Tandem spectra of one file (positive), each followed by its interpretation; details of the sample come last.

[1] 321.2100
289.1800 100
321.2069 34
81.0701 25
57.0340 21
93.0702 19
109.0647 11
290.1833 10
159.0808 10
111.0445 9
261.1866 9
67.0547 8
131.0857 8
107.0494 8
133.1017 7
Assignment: Small ions: 133.1017 C10H13+, 131.0857 C10H11+, 111.0445 C6H7O2+, 109.0647 C7H9O+, 107.0494 C7H7O+, 93.0702 C7H9+, 81.0701 C6H9+, 67.0547 C5H7+, 57.0340 C3H5O+. Elutes at 346 s.

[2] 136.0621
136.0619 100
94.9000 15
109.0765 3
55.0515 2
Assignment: Tentative composition C5H6N5+. Elutes at 480 s.

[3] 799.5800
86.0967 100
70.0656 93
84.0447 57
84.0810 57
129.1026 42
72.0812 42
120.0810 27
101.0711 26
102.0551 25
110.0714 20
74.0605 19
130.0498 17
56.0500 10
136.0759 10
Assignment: Small ions: 136.0759 C8H10NO+, 130.0498 C5H8NO3+, 129.1026 C6H13N2O+, 120.0810 C8H10N+, 110.0714 C5H8N3+, 102.0551 C4H8NO2+, 101.0711 C4H9N2O+, 86.0967 C5H12N+, 84.0810 C5H10N+, 84.0447 C4H6NO+, 74.0605 C3H8NO+, 72.0812 C4H10N+, 70.0656 C4H8N+, 56.0500 C3H6N+. Possible markers: 120.0810 (phenylalanine immonium), 110.0714 (histidine immonium), 86.0967 (leucine or isoleucine immonium). Elutes at 313 s.

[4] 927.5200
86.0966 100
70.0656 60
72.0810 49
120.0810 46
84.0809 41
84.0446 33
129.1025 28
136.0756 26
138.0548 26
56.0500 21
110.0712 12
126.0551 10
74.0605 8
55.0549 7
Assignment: Small ions: 138.0548 C7H8NO2+, 136.0756 C8H10NO+, 129.1025 C6H13N2O+, 126.0551 C6H8NO2+, 120.0810 C8H10N+, 110.0712 C5H8N3+, 86.0966 C5H12N+, 84.0809 C5H10N+, 84.0446 C4H6NO+, 74.0605 C3H8NO+, 72.0810 C4H10N+, 70.0656 C4H8N+, 56.0500 C3H6N+, 55.0549 C4H7+. Possible markers: 136.0756 (tyrosine immonium), 120.0810 (phenylalanine immonium), 86.0966 (leucine or isoleucine immonium). Elutes at 304 s.

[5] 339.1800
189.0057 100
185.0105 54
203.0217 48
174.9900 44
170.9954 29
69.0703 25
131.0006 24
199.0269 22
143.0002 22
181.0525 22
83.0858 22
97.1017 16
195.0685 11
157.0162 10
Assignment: Tentative composition C18H27O6+. This spectrum alone may not be enough to confirm it. Some main peaks are unassigned, so the spectrum may be mixed. Elutes at 500 s.

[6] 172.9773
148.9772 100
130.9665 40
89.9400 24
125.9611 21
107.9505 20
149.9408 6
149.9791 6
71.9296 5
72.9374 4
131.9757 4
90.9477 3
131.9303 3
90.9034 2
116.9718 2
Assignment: Likely inorganic or metal-containing ion. Elutes at 747 s.

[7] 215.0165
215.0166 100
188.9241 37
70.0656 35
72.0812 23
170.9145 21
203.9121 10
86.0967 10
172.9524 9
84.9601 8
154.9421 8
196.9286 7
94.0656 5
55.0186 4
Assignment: Likely inorganic or metal-containing ion. Elutes at 22 s.

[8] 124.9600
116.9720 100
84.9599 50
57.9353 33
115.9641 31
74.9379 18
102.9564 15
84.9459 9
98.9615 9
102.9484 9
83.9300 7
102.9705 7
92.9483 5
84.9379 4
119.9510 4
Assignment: Likely inorganic or metal-containing ion. Elutes at 424 s.

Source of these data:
Organism: Mus musculus
Mass spectrometer: Q Exactive
Study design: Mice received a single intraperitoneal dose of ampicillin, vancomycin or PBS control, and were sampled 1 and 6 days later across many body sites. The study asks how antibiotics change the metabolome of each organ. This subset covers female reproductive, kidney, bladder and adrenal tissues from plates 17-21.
Extract: methanol-water (1:1)
Method: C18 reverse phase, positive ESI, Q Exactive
Sex: female
Material: uterus
Dataset: ABX 3D Mouse Plates 17-21
MassIVE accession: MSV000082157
